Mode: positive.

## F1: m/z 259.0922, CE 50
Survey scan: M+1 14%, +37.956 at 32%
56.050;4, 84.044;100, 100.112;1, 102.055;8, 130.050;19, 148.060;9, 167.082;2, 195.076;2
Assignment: Tentatively Glu-glu, NC(CCC(=O)O)C(=O)NC(CCC(=O)O)C(=O)O or a related isomer (C10H16N2O7, [M+H-H2O]+). Likely class: Carboxylic acids and derivatives. Elutes at 7.6 min.
Assigned peaks: 84.044 C4H6NO+ (loss of C6H9NO5); 102.055 C4H8NO2+ (loss of C6H7NO4); 130.050 C5H8NO3+ (loss of C5H7NO3); 148.060 C5H10NO4+ (loss of C5H5NO2)
Candidates, with the chance of each: Glu-glu, NC(CCC(=O)O)C(=O)NC(CCC(=O)O)C(=O)O as [M+H-H2O]+, p=33%; PyroGlu-Glu, O=C(O)CCC(NC(=O)C1CCC(=O)N1)C(=O)O as [M+H]+, p=17%; .gamma.-Glutamyl-L-glutamic Acid, NC(CCC(=O)NC(CCC(=O)O)C(=O)O)C(=O)O as [M+H-H2O]+, p=8%; other, p=42%

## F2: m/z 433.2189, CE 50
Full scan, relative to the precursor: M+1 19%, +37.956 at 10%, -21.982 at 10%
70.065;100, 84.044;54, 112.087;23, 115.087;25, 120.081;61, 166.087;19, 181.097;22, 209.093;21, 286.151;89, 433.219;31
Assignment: Ion C20H29N6O5+, likely [M+H]+ of C20H28N6O5; structure open. Likely class: Polypeptides. Elutes at 7.6 min.
Assigned peaks: 70.065 C4H8N+; 84.044 C4H6NO+; 112.087 C5H10N3+; 115.087 C5H11N2O+; 120.081 C8H10N+; 166.087 C9H12NO2+; 181.097 C9H13N2O2+; 209.093 C10H13N2O3+; 286.151 C11H20N5O4+ (loss of C9H9NO); 433.219 C20H29N6O5+ precursor
Candidates for C20H28N6O5 [M+H]+, with the chance of each: N=C(N)NCCCC(NC(=O)C1CCC(=O)N1)C(=O)NC(Cc1ccccc1)C(=O)O (in silico), p=13%; other, p=87%

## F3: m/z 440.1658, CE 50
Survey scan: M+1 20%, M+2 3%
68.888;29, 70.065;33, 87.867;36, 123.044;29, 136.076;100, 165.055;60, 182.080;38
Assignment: Best ion formula, uncertain: C19H26N3O9+. A better scan would help confirm this. Elutes at 7.6 min.
Assigned peaks: 70.065 C4H8N+; 123.044 C7H7O2+; 136.076 C8H10NO+; 165.055 C9H9O3+; 182.080 C9H12NO3+

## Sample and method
MS platform: Thermo Orbitrap Exploris 240
Sample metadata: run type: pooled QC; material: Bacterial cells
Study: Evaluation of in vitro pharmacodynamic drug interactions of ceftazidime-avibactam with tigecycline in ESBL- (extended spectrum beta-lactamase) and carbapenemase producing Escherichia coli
